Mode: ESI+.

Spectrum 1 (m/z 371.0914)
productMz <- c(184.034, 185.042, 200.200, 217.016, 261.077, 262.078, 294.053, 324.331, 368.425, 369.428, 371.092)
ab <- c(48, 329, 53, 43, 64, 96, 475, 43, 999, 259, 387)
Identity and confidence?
Ion formula probably C24H19S2+. Some main peaks are unassigned, so the spectrum may be mixed. RT = 10.8 min

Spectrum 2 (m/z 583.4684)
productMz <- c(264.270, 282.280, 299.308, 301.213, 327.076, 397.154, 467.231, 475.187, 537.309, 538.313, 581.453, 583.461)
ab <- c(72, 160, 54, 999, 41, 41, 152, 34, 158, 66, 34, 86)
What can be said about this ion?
Likely formula C36H64O4 ([M+Na]+, ion C36H64NaO4+). Confidence 0.91. RT = 10.8 min.
Candidates for C36H64O4 [M+Na]+, with the chance of each: CCC=CCC=CCC=CCCCCCCCC(=O)OC(CCCCCC)CCCCCCCCCCC(=O)O: 0.16; CCC=CCC=CCC=CCCCCCCCC(=O)OC(CCCCCCCCC)CCCCCCCC(=O)O: 0.13; CCC=CCC=CCC=CCCCCCCCC(=O)OC(CCCCCCCCCC)CCCCCCC(=O)O: 0.07; CCC=CCC=CCC=CCCCCCCCC(=O)OC(CCCCCCC)CCCCCCCCCC(=O)O: 0.06; CCC=CCC=CCC=CCCCCCCCC(=O)OC(CCCCCCCC)CCCCCCCCC(=O)O: 0.05; something else: 0.53
Assigned peaks: m/z 301.213 C18H30NaO2+

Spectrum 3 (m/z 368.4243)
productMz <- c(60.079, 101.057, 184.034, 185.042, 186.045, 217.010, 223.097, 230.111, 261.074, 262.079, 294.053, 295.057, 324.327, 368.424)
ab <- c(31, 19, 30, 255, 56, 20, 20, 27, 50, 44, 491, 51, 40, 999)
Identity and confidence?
Ion formula probably C25H54N+. A better scan would help confirm this. RT = 10.9 min

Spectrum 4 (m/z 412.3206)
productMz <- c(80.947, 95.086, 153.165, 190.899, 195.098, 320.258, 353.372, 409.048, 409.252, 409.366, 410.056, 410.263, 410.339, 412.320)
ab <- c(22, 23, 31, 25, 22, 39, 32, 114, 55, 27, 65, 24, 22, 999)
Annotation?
Ion formula probably C27H42NO2+. RT = 10.9 min

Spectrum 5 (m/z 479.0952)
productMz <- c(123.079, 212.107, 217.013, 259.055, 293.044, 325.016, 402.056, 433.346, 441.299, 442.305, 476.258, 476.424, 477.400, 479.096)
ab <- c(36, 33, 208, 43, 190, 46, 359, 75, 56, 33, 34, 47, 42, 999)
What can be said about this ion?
Likely formula C30H23S3 ([M]+, ion C30H23S3+). A better scan would help confirm this. Confidence 0.87. RT = 10.9 min.
Candidates for C30H23S3 [M]+, with the chance of each: phenyl-bis(4-phenylsulfanylphenyl)sulfanium, c1ccc(Sc2ccc([S+](c3ccccc3)c3ccc(Sc4ccccc4)cc3)cc2)cc1: 0.41; c1ccc(Sc2ccc(Sc3ccc([S+](c4ccccc4)c4ccccc4)cc3)cc2)cc1: 0.08; something else: 0.51
Assigned peaks: m/z 217.013 C12H9S2+; m/z 293.044 C18H13S2+; m/z 325.016 C18H13S3+; m/z 402.056 C24H18S3+•; m/z 479.096 precursor

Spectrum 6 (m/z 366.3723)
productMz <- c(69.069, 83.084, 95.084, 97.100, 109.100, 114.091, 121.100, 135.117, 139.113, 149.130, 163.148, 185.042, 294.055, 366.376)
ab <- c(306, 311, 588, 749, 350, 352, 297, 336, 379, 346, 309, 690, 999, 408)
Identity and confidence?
Ion formula C24H48NO+; adduct and structure open. RT = 11.0 min

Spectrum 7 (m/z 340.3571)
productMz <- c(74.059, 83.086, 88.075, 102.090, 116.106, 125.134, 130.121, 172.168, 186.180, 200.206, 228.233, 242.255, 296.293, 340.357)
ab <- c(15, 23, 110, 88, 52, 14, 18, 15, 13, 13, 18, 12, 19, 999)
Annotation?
[M+H]+ of C22H45NO; a weak lead is amylamine-C17:0, CCCCCCCCCCCCCCCCC(=O)NCCCCC or something close to it. Confidence 0.63. RT = 11.0 min.
Assigned peaks: m/z 74.059 C3H8NO+; m/z 83.086 C6H11+; m/z 88.075 C4H10NO+; m/z 116.106 C6H14NO+; m/z 130.121 C7H16NO+; m/z 172.168 C10H22NO+; m/z 296.293 C19H38NO+; m/z 340.357 precursor

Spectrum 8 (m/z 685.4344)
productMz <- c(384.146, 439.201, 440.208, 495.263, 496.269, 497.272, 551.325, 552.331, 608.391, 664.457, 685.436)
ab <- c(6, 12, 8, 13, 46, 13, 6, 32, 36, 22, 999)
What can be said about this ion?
Likely formula C42H63O4P ([M+Na]+, ion C42H63NaO4P+). Confidence 0.76. RT = 11.0 min.
Candidates for C42H63O4P [M+Na]+, with the chance of each: Tris(2,4-di-tert-butylphenyl)phosphate, CC(C)(C)c1ccc(OP(=O)(Oc2ccc(C(C)(C)C)cc2C(C)(C)C)Oc2ccc(C(C)(C)C)cc2C(C)(C)C)c(C(C)(C)C)c1: 0.30; something else: 0.70
Assigned peaks: m/z 496.269 C28H42NaO4P+•; m/z 552.331 C32H50NaO4P+•; m/z 685.436 precursor

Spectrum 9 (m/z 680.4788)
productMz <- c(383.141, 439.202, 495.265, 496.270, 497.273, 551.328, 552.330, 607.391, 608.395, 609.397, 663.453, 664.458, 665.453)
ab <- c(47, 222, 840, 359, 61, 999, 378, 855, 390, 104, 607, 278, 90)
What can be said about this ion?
Likely Tris(2,4-di-tert-butylphenyl)phosphate, CC(C)(C)c1ccc(OP(=O)(Oc2ccc(C(C)(C)C)cc2C(C)(C)C)Oc2ccc(C(C)(C)C)cc2C(C)(C)C)c(C(C)(C)C)c1 (C42H63O4P, [M+NH4]+). Confidence 0.80. RT = 11.0 min.
Candidates for C42H63O4P [M+NH4]+, with the chance of each: Tris(2,4-di-tert-butylphenyl)phosphate, CC(C)(C)c1ccc(OP(=O)(Oc2ccc(C(C)(C)C)cc2C(C)(C)C)Oc2ccc(C(C)(C)C)cc2C(C)(C)C)c(C(C)(C)C)c1: 0.80; something else: 0.20
Assigned peaks: m/z 383.141 C22H24O4P+; m/z 439.202 C26H32O4P+; m/z 495.265 C30H40O4P+; m/z 551.328 C34H48O4P+; m/z 607.391 C38H56O4P+; m/z 663.453 C42H64O4P+

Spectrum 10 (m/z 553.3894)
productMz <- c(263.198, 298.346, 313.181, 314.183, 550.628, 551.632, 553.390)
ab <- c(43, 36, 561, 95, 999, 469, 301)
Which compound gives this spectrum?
Ion formula probably C30H58NaO5S+. Some main peaks are unassigned, so the spectrum may be mixed. RT = 11.2 min

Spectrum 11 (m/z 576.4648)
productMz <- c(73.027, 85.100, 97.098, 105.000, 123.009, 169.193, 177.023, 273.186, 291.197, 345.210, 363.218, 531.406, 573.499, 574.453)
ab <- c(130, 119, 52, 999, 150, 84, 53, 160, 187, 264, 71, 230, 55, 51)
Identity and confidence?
Likely formula C32H62O5S ([M+NH4]+, ion C32H66NO5S+). A better scan would help confirm this. Confidence 0.92. RT = 11.2 min.
Assigned peaks: m/z 105.000 C3H5O2S+; m/z 273.186 C15H29O2S+; m/z 291.197 C15H31O3S+; m/z 363.218 C18H35O5S+; m/z 531.406 C30H59O5S+

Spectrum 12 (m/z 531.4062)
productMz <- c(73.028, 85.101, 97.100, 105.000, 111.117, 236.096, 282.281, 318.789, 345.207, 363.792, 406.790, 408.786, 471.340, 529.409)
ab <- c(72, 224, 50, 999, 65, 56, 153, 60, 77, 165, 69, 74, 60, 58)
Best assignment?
Likely CCCCCCCCCCCCOC(=O)CCSCCC(=O)OCCCCCCC(O)CCCCC or a close isomer (C30H58O5S, [M+H]+). Confidence 0.76. RT = 11.2 min.
Candidates for C30H58O5S [M+H]+, with the chance of each: Didodecyl 3,3'-sulphinylbispropionate, CCCCCCCCCCCCOC(=O)CC[S+]([O-])CCC(=O)OCCCCCCCCCCCC: 0.30; CCCCCCCCCCCCOC(=O)CCSCCC(=O)OCCCCCCC(O)CCCCC: 0.04; something else: 0.66
Assigned peaks: m/z 73.028 C3H5O2+; m/z 85.101 C6H13+; m/z 97.100 C7H13+; m/z 105.000 C3H5O2S+; m/z 111.117 C8H15+; m/z 345.207 C18H33O4S+

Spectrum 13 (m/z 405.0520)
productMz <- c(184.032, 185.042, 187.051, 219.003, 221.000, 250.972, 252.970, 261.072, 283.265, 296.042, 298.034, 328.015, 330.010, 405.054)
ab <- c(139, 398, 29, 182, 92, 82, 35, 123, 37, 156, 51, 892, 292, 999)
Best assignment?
Likely formula C24H18ClS2 ([M]+, ion C24H18ClS2+). Confidence 0.87. RT = 11.3 min.
Candidates for C24H18ClS2 [M]+, with the chance of each: Clc1ccc(Sc2ccc([S+](c3ccccc3)c3ccccc3)cc2)cc1 (in silico): 0.18; (4-chlorophenyl)-phenyl-(4-phenylsulfanylphenyl)sulfanium, Clc1ccc([S+](c2ccccc2)c2ccc(Sc3ccccc3)cc2)cc1: 0.08; something else: 0.74
Assigned peaks: m/z 185.042 C12H9S+; m/z 219.003 C12H8ClS+; m/z 261.072 C18H13S+; m/z 296.042 C18H13ClS+•; m/z 328.015 C18H13ClS2+•; m/z 405.054 precursor

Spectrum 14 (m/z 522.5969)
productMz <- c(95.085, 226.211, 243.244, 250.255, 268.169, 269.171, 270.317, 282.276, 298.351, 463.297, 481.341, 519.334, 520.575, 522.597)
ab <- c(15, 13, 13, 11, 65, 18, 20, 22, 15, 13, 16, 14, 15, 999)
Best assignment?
Ion formula probably C36H76N+. A better scan would help confirm this. RT = 11.3 min

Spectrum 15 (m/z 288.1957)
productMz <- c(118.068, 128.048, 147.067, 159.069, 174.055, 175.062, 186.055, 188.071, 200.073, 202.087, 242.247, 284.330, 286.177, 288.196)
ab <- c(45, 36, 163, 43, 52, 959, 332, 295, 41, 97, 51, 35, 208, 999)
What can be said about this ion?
Ion formula probably C18H26NO2+. A better scan would help confirm this. Confidence 0.89. RT = 11.4 min.
Assigned peaks: m/z 147.067 C9H9NO+•; m/z 174.055 C10H8NO2+; m/z 175.062 C10H9NO2+•; m/z 202.087 C12H12NO2+; m/z 288.196 precursor

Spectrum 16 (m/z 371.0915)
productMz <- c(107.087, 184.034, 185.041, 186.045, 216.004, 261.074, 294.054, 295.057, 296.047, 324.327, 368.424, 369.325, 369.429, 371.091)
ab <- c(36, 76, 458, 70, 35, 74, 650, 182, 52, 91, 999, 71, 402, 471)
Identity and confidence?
Ion formula probably C24H19S2+. RT = 11.5 min

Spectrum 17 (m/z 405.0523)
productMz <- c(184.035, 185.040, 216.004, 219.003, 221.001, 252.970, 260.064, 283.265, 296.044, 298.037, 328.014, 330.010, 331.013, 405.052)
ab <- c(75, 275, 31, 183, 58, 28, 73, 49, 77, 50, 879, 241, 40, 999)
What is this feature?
Likely formula C24H18ClS2 ([M]+, ion C24H18ClS2+). Confidence 0.87. RT = 11.6 min.
Candidates for C24H18ClS2 [M]+, with the chance of each: Clc1ccc(Sc2ccc([S+](c3ccccc3)c3ccccc3)cc2)cc1 (in silico): 0.18; (4-chlorophenyl)-phenyl-(4-phenylsulfanylphenyl)sulfanium, Clc1ccc([S+](c2ccccc2)c2ccc(Sc3ccccc3)cc2)cc1: 0.08; something else: 0.74
Assigned peaks: m/z 185.040 C12H9S+; m/z 219.003 C12H8ClS+; m/z 328.014 C18H13ClS2+•; m/z 405.052 precursor

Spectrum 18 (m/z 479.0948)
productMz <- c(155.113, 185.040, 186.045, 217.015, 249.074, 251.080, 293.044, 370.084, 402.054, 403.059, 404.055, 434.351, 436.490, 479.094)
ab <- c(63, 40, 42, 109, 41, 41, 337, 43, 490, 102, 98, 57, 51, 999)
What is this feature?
Likely formula C30H23S3 ([M]+, ion C30H23S3+). A better scan would help confirm this. Confidence 0.87. RT = 11.7 min.
Candidates for C30H23S3 [M]+, with the chance of each: phenyl-bis(4-phenylsulfanylphenyl)sulfanium, c1ccc(Sc2ccc([S+](c3ccccc3)c3ccc(Sc4ccccc4)cc3)cc2)cc1: 0.41; c1ccc(Sc2ccc(Sc3ccc([S+](c4ccccc4)c4ccccc4)cc3)cc2)cc1: 0.08; something else: 0.51
Assigned peaks: m/z 293.044 C18H13S2+; m/z 479.094 precursor

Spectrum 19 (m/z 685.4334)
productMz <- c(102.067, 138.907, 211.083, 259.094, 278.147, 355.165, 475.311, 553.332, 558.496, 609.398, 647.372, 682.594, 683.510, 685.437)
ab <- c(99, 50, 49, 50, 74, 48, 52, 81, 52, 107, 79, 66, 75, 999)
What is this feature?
Ion formula C42H63NaO4P+; adduct and structure open. Another ion of the same compound would help confirm this. RT = 11.7 min

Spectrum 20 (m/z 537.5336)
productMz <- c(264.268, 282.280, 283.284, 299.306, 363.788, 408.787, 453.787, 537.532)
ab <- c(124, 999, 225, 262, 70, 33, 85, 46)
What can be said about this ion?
[M+H]+ of C34H68N2O2; a weak lead is N-[2-(hexadecanoylamino)ethyl]hexadecanamide, CCCCCCCCCCCCCCCC(=O)NCCNC(=O)CCCCCCCCCCCCCCC or something close to it. Class: Fatty Acyls. Confidence 0.51. RT = 12.0 min.
Candidates for C34H68N2O2 [M+H]+, with the chance of each: N-[2-(hexadecanoylamino)ethyl]hexadecanamide, CCCCCCCCCCCCCCCC(=O)NCCNC(=O)CCCCCCCCCCCCCCC: 0.37; 18-(hexadecanoylamino)octadecanamide, CCCCCCCCCCCCCCCC(=O)NCCCCCCCCCCCCCCCCCC(N)=O: 0.05; N-[1-(hexadecanoylamino)ethyl]hexadecanamide, CCCCCCCCCCCCCCCC(=O)NC(C)NC(=O)CCCCCCCCCCCCCCC: 0.04; 2-pentyl-N-[2-(2-pentylundecanoylamino)ethyl]undecanamide, CCCCCCCCCC(CCCCC)C(=O)NCCNC(=O)C(CCCCC)CCCCCCCCC: 0.03; something else: 0.51
Assigned peaks: m/z 264.268 C18H34N+; m/z 282.280 C18H36NO+; m/z 299.306 C18H39N2O+; m/z 537.532 precursor

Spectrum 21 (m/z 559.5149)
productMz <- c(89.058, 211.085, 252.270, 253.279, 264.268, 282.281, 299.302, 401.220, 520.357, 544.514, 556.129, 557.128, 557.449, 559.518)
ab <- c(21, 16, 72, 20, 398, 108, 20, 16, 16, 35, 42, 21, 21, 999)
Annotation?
[M+Na]+ of C34H68N2O2; a weak lead is N-[2-(hexadecanoylamino)ethyl]hexadecanamide, CCCCCCCCCCCCCCCC(=O)NCCNC(=O)CCCCCCCCCCCCCCC or something close to it. Another ion of the same compound would help confirm this. Confidence 0.62. RT = 12.0 min.
Assigned peaks: m/z 264.268 C18H34N+; m/z 559.518 precursor

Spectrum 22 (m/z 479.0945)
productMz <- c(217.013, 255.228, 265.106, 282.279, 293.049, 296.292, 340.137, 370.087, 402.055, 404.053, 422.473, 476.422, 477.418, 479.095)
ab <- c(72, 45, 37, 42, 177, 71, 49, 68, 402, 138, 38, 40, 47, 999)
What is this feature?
Ion formula probably C30H23S3+. A better scan would help confirm this. RT = 12.1 min

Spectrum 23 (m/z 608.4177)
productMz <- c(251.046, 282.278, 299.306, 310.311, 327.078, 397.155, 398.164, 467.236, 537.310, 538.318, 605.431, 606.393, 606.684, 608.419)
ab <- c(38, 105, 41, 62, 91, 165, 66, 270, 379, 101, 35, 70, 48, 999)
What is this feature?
Ion formula probably C36H60NNaO3P+. Another ion of the same compound would help confirm this. RT = 12.1 min

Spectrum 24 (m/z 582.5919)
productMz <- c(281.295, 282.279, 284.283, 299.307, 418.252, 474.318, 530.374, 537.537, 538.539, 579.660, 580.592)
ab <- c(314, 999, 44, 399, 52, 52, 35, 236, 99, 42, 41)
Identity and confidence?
Ion formula probably C36H76N3O2+. Another ion of the same compound would help confirm this. Confidence 0.79. RT = 12.2 min.
Assigned peaks: m/z 281.295 C18H37N2+; m/z 282.279 C18H36NO+

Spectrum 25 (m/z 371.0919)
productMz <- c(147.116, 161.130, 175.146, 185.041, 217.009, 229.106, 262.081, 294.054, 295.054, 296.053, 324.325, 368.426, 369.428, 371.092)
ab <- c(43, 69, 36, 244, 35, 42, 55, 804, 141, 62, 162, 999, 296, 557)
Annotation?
Ion formula probably C24H19S2+. RT = 12.3 min

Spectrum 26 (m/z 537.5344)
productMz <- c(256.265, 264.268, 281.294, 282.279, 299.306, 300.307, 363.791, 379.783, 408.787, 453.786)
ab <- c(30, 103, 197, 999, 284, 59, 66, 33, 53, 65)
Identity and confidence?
[M+H]+ of C34H68N2O2; a weak lead is N-[2-(hexadecanoylamino)ethyl]hexadecanamide, CCCCCCCCCCCCCCCC(=O)NCCNC(=O)CCCCCCCCCCCCCCC or something close to it. A better scan would help confirm this. Confidence 0.59. RT = 12.4 min.
Candidates for C34H68N2O2 [M+H]+, with the chance of each: N-[2-(hexadecanoylamino)ethyl]hexadecanamide, CCCCCCCCCCCCCCCC(=O)NCCNC(=O)CCCCCCCCCCCCCCC: 0.59; something else: 0.41
Assigned peaks: m/z 264.268 C18H34N+; m/z 281.294 C18H37N2+; m/z 282.279 C18H36NO+; m/z 299.306 C18H39N2O+

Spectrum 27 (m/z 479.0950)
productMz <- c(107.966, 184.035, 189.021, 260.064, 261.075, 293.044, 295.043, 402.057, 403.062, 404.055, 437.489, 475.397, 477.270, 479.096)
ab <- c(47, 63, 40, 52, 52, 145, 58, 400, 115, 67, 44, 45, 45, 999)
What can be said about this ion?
Likely formula C30H23S3 ([M]+, ion C30H23S3+). Class: Thioethers. A better scan would help confirm this. Confidence 0.87. RT = 12.5 min.
Candidates for C30H23S3 [M]+, with the chance of each: phenyl-bis(4-phenylsulfanylphenyl)sulfanium, c1ccc(Sc2ccc([S+](c3ccccc3)c3ccc(Sc4ccccc4)cc3)cc2)cc1: 0.41; c1ccc(Sc2ccc(Sc3ccc([S+](c4ccccc4)c4ccccc4)cc3)cc2)cc1: 0.08; something else: 0.51
Assigned peaks: m/z 260.064 C18H12S+•; m/z 293.044 C18H13S2+; m/z 402.057 C24H18S3+•; m/z 479.096 precursor

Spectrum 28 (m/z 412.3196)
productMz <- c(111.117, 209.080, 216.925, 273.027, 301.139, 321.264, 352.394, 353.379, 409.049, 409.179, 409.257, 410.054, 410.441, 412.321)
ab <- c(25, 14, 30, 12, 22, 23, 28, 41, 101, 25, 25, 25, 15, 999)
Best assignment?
Ion formula probably C27H42NO2+. RT = 12.5 min

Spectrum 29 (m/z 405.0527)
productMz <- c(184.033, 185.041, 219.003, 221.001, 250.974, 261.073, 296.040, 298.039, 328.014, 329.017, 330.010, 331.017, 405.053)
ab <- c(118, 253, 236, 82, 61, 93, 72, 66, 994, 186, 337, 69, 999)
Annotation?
Likely formula C24H18ClS2 ([M]+, ion C24H18ClS2+). Confidence 0.87. RT = 12.5 min.
Candidates for C24H18ClS2 [M]+, with the chance of each: Clc1ccc(Sc2ccc([S+](c3ccccc3)c3ccccc3)cc2)cc1 (in silico): 0.18; (4-chlorophenyl)-phenyl-(4-phenylsulfanylphenyl)sulfanium, Clc1ccc([S+](c2ccccc2)c2ccc(Sc3ccccc3)cc2)cc1: 0.08; something else: 0.74
Assigned peaks: m/z 184.033 C12H8S+•; m/z 185.041 C12H9S+; m/z 219.003 C12H8ClS+; m/z 250.974 C12H8ClS2+; m/z 261.073 C18H13S+; m/z 328.014 C18H13ClS2+•; m/z 405.053 precursor

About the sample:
Sample origin: Pseudomonas aeruginosa
Acquired on: impact
Medium: SCFM1 with 0.5% porcine gastric mucin
Time: 72 h
Strain: PAO1
Data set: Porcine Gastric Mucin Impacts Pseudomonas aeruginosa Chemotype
